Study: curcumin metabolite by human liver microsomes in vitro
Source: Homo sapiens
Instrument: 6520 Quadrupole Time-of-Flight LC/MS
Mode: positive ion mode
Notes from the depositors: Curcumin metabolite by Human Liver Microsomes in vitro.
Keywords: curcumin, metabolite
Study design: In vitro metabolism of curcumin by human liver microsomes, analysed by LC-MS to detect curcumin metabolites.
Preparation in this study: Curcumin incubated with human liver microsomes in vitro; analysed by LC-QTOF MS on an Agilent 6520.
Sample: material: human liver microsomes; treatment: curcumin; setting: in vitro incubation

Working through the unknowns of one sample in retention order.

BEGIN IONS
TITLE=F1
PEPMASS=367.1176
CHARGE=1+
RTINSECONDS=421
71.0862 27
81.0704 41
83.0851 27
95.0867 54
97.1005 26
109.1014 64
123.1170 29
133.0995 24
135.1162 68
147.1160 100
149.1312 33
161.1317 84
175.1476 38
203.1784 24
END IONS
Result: Formula candidates: C21H19O6+ (score 0.69, explains 71%). The first would be C21H18O6 as [M+H]+. Under C21H19O6+: assigned ions: 83.0851 C6H11+, 81.0704 C6H9+, 71.0862 C5H11+. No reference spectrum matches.

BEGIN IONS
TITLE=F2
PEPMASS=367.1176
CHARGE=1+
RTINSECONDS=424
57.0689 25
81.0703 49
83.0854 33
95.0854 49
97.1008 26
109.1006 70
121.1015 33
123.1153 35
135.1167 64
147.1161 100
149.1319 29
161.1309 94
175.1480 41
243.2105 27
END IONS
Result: Low-mass fragments fit 149.1319 C11H17+, 147.1161 C11H15+, 135.1167 C10H15+, 121.1015 C9H13+, 109.1006 C8H13+, 97.1008 C7H13+, 95.0854 C7H11+, 83.0854 C6H11+, 81.0703 C6H9+, 57.0689 C4H9+. Formula: undetermined. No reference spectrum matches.

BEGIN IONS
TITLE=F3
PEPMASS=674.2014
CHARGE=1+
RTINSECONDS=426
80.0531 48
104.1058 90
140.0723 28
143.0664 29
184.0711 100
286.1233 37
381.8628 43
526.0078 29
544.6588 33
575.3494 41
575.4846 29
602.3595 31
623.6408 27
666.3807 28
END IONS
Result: Low-mass fragments fit 104.1058 C5H14NO+. Commonly read as 104.1058 (choline), though other structures fit. Formula: undetermined. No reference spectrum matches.

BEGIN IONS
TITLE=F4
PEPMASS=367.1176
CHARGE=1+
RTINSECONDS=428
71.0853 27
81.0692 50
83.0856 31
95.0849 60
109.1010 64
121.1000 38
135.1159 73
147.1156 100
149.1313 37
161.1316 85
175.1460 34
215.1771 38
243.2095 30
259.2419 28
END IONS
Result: Low-mass fragments fit 161.1316 C12H17+, 149.1313 C11H17+, 147.1156 C11H15+, 135.1159 C10H15+, 121.1000 C9H13+, 109.1010 C8H13+, 95.0849 C7H11+, 83.0856 C6H11+, 81.0692 C6H9+, 71.0853 C5H11+. Formula: undetermined. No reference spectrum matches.

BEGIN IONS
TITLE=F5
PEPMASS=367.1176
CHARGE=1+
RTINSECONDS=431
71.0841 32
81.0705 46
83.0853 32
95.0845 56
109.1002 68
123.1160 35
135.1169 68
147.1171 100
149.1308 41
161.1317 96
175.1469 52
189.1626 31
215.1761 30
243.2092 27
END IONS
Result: Formula candidates: C21H19O6+ (score 0.63, explains 67%). Under C21H19O6+: assigned ions: 95.0845 C7H11+, 83.0853 C6H11+, 81.0705 C6H9+. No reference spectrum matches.

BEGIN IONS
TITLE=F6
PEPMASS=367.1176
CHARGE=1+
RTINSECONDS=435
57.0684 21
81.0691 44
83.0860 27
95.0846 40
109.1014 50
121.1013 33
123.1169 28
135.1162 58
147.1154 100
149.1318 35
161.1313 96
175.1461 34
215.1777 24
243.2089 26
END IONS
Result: Low-mass fragments fit 161.1313 C12H17+, 149.1318 C11H17+, 135.1162 C10H15+, 123.1169 C9H15+, 121.1013 C9H13+, 109.1014 C8H13+, 95.0846 C7H11+, 83.0860 C6H11+, 81.0691 C6H9+. Formula: undetermined. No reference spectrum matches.

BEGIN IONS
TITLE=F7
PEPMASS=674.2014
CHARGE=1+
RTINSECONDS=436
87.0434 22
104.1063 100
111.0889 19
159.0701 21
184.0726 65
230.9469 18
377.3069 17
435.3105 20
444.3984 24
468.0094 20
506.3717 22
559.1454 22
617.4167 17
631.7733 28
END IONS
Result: Low-mass fragments fit 104.1063 C5H14NO+, 87.0434 C4H7O2+. Commonly read as 104.1063 (choline), though other structures fit. Formula: undetermined. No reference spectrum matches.

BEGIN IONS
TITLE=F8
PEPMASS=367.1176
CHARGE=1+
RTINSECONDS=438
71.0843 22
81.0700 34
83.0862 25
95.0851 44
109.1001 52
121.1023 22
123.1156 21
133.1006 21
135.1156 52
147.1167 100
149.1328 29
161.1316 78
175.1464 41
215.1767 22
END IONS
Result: Formula candidates: C21H19O6+ (score 0.67, explains 70%). The first would be C21H18O6 as [M+H]+. Under C21H19O6+: main product ions: 133.1006 C10H13+, 95.0851 C7H11+, 83.0862 C6H11+, 81.0700 C6H9+. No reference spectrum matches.

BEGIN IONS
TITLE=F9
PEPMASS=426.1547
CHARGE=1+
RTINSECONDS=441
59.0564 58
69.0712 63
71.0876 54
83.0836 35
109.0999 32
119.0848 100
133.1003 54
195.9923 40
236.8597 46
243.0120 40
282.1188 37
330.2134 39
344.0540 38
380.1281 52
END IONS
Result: Low-mass fragments fit 133.1003 C10H13+, 119.0848 C9H11+. Formula: undetermined. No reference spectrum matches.

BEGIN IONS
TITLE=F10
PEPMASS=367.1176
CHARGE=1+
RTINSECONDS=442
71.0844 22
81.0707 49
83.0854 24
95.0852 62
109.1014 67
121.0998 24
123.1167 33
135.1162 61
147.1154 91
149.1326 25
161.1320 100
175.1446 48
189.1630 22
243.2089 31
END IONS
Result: Low-mass fragments fit 161.1320 C12H17+, 149.1326 C11H17+, 135.1162 C10H15+, 123.1167 C9H15+, 109.1014 C8H13+, 95.0852 C7H11+, 83.0854 C6H11+, 81.0707 C6H9+, 71.0844 C5H11+. Formula: undetermined. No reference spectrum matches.

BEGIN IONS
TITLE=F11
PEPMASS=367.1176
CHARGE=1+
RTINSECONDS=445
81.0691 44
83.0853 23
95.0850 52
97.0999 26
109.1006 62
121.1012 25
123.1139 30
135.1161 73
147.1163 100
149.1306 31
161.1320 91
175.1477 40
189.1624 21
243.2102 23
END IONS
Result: Low-mass fragments fit 161.1320 C12H17+, 147.1163 C11H15+, 135.1161 C10H15+, 121.1012 C9H13+, 109.1006 C8H13+, 95.0850 C7H11+, 83.0853 C6H11+, 81.0691 C6H9+. Formula: undetermined. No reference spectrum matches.

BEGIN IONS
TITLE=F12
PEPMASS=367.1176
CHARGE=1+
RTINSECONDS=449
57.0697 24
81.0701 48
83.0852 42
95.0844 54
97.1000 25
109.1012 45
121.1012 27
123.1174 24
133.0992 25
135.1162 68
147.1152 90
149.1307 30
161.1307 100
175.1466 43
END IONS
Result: Low-mass fragments fit 135.1162 C10H15+, 123.1174 C9H15+, 121.1012 C9H13+, 109.1012 C8H13+, 97.1000 C7H13+, 83.0852 C6H11+, 81.0701 C6H9+, 57.0697 C4H9+. Formula: undetermined. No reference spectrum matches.

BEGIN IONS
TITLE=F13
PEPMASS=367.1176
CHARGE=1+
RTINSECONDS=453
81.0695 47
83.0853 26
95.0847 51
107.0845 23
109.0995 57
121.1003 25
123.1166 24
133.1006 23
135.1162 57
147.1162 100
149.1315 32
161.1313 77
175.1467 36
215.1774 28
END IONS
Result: Formula candidates: C21H19O6+ (score 0.55, explains 74%). Under C21H19O6+: fragments: 133.1006 C10H13+, 121.1003 C9H13+, 107.0845 C8H11+, 95.0847 C7H11+, 83.0853 C6H11+, 81.0695 C6H9+. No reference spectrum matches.

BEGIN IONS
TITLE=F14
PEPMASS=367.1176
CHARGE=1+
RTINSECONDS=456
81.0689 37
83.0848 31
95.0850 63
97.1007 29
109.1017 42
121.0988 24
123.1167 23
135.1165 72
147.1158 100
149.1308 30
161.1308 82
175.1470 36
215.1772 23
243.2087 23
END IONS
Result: Low-mass fragments fit 147.1158 C11H15+, 135.1165 C10H15+, 123.1167 C9H15+, 109.1017 C8H13+, 97.1007 C7H13+, 95.0850 C7H11+, 83.0848 C6H11+, 81.0689 C6H9+. Formula: undetermined. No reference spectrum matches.

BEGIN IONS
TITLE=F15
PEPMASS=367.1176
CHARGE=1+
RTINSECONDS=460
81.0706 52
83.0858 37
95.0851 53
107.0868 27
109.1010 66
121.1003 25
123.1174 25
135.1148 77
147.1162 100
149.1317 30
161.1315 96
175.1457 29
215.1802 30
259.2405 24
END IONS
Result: Low-mass fragments fit 161.1315 C12H17+, 149.1317 C11H17+, 147.1162 C11H15+, 123.1174 C9H15+, 121.1003 C9H13+, 109.1010 C8H13+, 95.0851 C7H11+, 83.0858 C6H11+, 81.0706 C6H9+. Formula: undetermined. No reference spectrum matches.

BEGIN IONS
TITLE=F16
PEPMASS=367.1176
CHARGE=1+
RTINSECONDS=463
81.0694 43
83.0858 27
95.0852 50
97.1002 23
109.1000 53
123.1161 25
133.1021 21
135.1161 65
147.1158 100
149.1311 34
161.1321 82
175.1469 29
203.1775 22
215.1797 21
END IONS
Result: Formula candidates: C21H19O6+ (score 0.66, explains 77%). Under C21H19O6+: peaks explained: 95.0852 C7H11+, 83.0858 C6H11+, 81.0694 C6H9+. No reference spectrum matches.

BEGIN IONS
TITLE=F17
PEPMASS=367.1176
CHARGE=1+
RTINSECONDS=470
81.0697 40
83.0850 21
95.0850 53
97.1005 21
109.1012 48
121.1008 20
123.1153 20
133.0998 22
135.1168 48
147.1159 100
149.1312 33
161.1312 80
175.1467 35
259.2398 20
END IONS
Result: Formula candidates: C21H19O6+ (score 0.64, explains 76%). Under C21H19O6+: main product ions: 121.1008 C9H13+, 95.0850 C7H11+, 83.0850 C6H11+, 81.0697 C6H9+. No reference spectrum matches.

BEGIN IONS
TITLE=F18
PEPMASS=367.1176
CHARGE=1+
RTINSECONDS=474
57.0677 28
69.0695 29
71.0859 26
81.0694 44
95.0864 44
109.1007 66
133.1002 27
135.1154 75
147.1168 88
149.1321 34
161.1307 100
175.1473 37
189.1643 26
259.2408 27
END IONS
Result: Low-mass fragments fit 149.1321 C11H17+, 147.1168 C11H15+, 133.1002 C10H13+, 109.1007 C8H13+, 81.0694 C6H9+, 71.0859 C5H11+, 69.0695 C5H9+. Formula: undetermined. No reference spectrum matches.

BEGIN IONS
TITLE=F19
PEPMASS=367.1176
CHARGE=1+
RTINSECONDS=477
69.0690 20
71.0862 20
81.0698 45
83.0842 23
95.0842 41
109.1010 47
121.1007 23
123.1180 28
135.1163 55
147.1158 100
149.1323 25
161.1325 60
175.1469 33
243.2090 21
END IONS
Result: Formula candidates: C21H19O6+ (score 0.56, explains 65%); C22H23OS2+ (score 0.24, explains 73%); C14H24O9P+ (score 0.09, explains 69%). Under C21H19O6+: assigned ions: 121.1007 C9H13+, 81.0698 C6H9+, 71.0862 C5H11+, 69.0690 C5H9+. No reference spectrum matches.

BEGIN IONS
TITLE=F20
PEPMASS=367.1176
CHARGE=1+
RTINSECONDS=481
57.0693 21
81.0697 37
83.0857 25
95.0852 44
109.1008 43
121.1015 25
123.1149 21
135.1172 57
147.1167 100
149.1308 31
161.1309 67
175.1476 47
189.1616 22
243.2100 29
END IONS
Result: Low-mass fragments fit 147.1167 C11H15+, 135.1172 C10H15+, 121.1015 C9H13+, 109.1008 C8H13+, 95.0852 C7H11+, 83.0857 C6H11+, 81.0697 C6H9+, 57.0693 C4H9+. Formula: undetermined. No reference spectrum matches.

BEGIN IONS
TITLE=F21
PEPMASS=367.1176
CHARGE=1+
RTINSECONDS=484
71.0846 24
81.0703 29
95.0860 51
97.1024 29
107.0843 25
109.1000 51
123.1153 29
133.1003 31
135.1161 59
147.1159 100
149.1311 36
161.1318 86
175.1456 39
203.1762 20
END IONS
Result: Formula candidates: C21H19O6+ (score 0.71, explains 78%). Under C21H19O6+: assigned ions: 133.1003 C10H13+, 107.0843 C8H11+, 95.0860 C7H11+, 81.0703 C6H9+, 71.0846 C5H11+. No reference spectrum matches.

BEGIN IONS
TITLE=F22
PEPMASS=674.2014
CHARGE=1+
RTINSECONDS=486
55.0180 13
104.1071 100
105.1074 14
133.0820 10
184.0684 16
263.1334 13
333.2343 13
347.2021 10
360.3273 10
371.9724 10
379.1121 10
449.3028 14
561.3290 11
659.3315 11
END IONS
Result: Low-mass fragments fit 104.1071 C5H14NO+, 55.0180 C3H3O+. Commonly read as 104.1071 (choline), though other structures fit. Formula: undetermined. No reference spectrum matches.

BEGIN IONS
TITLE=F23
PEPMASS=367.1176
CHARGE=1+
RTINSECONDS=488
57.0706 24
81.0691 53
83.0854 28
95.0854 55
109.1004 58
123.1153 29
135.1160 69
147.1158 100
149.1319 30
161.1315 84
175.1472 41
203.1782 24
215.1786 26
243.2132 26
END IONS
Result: Formula candidates: C21H19O6+ (score 0.71, explains 79%). Under C21H19O6+: assigned ions: 95.0854 C7H11+, 83.0854 C6H11+, 81.0691 C6H9+, 57.0706 C4H9+. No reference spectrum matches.

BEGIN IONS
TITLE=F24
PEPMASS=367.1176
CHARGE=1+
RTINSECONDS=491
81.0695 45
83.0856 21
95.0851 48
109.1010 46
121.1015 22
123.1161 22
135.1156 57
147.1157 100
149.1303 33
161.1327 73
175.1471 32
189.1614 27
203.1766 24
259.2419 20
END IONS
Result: Formula candidates: C21H19O6+ (score 0.55, explains 74%). Under C21H19O6+: peaks explained: 121.1015 C9H13+, 95.0851 C7H11+, 83.0856 C6H11+, 81.0695 C6H9+. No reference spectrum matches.

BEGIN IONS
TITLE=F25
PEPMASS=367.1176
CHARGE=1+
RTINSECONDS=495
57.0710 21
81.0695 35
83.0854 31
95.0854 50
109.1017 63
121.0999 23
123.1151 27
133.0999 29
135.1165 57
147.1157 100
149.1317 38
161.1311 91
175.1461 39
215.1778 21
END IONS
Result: Formula candidates: C21H19O6+ (score 0.67, explains 71%). Under C21H19O6+: fragment formulas: 133.0999 C10H13+, 121.0999 C9H13+, 95.0854 C7H11+, 83.0854 C6H11+, 81.0695 C6H9+. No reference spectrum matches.

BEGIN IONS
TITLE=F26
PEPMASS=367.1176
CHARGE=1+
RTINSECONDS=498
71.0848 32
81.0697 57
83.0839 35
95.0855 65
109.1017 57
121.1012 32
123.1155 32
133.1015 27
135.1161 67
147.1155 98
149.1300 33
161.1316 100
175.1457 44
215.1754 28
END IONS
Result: Low-mass fragments fit 161.1316 C12H17+, 135.1161 C10H15+, 133.1015 C10H13+, 121.1012 C9H13+, 109.1017 C8H13+, 95.0855 C7H11+, 81.0697 C6H9+, 71.0848 C5H11+. Formula: undetermined. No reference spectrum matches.

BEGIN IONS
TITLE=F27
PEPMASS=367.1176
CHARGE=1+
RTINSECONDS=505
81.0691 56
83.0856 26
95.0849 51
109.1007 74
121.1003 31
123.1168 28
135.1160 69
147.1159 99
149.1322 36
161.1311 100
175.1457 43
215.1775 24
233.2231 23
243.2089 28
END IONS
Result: Formula candidates: C21H19O6+ (score 0.59, explains 75%). Under C21H19O6+: fragments: 121.1003 C9H13+, 95.0849 C7H11+, 83.0856 C6H11+, 81.0691 C6H9+. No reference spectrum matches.

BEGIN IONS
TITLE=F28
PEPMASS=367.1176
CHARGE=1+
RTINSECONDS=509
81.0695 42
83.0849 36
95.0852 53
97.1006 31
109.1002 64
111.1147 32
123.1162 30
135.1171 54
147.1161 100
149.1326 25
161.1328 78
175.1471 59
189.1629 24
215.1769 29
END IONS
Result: Formula candidates: C21H19O6+ (score 0.65, explains 71%). Under C21H19O6+: fragment formulas: 95.0852 C7H11+, 83.0849 C6H11+, 81.0695 C6H9+. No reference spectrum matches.

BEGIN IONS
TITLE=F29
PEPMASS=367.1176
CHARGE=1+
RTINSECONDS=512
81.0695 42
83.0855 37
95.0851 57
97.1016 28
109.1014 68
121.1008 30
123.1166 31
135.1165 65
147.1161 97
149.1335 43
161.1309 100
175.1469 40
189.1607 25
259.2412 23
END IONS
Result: Low-mass fragments fit 147.1161 C11H15+, 135.1165 C10H15+, 123.1166 C9H15+, 121.1008 C9H13+, 109.1014 C8H13+, 97.1016 C7H13+, 95.0851 C7H11+, 83.0855 C6H11+, 81.0695 C6H9+. Formula: undetermined. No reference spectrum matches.
